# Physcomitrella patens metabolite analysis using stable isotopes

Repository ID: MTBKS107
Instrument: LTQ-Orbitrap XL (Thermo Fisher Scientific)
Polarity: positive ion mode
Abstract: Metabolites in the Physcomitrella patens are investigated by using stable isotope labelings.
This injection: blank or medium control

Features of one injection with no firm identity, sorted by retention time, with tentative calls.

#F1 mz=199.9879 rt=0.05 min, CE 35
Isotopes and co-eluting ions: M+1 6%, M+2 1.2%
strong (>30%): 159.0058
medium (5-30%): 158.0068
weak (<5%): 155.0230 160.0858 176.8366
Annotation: Reads as inorganic or metal-containing ion. This scan alone may not settle the call.

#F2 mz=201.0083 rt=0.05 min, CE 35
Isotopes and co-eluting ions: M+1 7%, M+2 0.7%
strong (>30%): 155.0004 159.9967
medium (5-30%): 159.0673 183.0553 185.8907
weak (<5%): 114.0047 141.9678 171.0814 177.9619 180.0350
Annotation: Reads as inorganic or metal-containing ion. This scan alone may not settle the call.

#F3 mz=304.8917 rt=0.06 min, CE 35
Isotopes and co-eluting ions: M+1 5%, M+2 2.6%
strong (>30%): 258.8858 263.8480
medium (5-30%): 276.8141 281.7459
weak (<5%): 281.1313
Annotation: Reads as inorganic or metal-containing ion.

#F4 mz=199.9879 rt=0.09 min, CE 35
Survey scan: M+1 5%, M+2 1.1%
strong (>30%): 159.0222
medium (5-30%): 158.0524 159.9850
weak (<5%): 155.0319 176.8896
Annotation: Reads as inorganic or metal-containing ion. This scan alone may not settle the call.

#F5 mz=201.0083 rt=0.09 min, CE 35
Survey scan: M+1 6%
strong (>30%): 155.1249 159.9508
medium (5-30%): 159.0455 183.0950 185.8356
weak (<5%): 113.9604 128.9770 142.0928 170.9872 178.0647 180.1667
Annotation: Reads as inorganic or metal-containing ion. This scan alone may not settle the call.

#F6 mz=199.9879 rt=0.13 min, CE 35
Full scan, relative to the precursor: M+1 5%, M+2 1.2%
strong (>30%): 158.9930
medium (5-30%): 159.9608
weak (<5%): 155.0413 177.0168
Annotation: Reads as inorganic or metal-containing ion. This scan alone may not settle the call.

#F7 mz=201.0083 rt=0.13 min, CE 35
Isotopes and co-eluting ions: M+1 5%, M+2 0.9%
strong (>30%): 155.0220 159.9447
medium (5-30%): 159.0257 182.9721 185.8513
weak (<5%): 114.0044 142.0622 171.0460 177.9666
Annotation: Reads as inorganic or metal-containing ion. This scan alone may not settle the call.

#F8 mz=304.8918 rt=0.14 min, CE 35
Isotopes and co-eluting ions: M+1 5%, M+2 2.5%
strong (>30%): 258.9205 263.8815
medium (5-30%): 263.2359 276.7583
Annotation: Reads as inorganic or metal-containing ion.

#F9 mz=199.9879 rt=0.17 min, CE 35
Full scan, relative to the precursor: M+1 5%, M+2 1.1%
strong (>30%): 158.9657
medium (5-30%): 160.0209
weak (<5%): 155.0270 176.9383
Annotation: Reads as inorganic or metal-containing ion.

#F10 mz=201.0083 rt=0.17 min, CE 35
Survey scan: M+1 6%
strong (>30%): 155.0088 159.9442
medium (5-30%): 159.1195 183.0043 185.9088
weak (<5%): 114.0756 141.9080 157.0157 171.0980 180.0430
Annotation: Reads as inorganic or metal-containing ion. This scan alone may not settle the call.

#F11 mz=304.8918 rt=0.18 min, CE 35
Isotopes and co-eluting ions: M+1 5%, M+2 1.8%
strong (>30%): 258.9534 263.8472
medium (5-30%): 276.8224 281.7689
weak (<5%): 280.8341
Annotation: Reads as inorganic or metal-containing ion.

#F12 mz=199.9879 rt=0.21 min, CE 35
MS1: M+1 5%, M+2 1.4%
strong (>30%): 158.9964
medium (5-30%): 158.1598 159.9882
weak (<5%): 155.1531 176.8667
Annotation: Reads as inorganic or metal-containing ion. This scan alone may not settle the call.

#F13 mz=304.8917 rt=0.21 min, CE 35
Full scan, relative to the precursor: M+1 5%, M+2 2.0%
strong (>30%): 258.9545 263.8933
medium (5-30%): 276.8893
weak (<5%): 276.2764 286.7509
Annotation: Reads as inorganic or metal-containing ion.

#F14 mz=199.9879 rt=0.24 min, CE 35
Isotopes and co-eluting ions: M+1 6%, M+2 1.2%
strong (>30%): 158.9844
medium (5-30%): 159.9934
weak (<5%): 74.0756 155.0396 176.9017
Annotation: Reads as inorganic or metal-containing ion. This scan alone may not settle the call.

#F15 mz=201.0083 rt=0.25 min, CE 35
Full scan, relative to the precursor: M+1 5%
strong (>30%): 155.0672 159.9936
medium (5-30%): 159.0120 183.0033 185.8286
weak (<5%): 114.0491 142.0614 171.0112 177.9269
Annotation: Reads as inorganic or metal-containing ion. This scan alone may not settle the call.

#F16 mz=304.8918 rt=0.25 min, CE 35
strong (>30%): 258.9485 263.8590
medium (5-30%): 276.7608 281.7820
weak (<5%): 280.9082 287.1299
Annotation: Reads as inorganic or metal-containing ion.

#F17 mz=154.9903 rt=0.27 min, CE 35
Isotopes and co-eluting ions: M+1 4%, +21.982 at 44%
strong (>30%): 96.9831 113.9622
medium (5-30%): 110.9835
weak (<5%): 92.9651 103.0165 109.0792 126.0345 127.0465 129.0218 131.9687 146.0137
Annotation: Reads as inorganic or metal-containing ion.

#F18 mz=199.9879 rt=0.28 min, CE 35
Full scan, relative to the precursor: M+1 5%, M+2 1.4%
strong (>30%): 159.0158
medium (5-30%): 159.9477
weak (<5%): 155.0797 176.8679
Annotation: Reads as inorganic or metal-containing ion. This scan alone may not settle the call.

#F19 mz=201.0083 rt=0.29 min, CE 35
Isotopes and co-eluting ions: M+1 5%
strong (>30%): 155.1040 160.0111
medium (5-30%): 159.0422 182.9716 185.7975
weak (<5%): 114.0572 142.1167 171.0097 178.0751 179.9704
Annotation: Reads as inorganic or metal-containing ion. This scan alone may not settle the call.
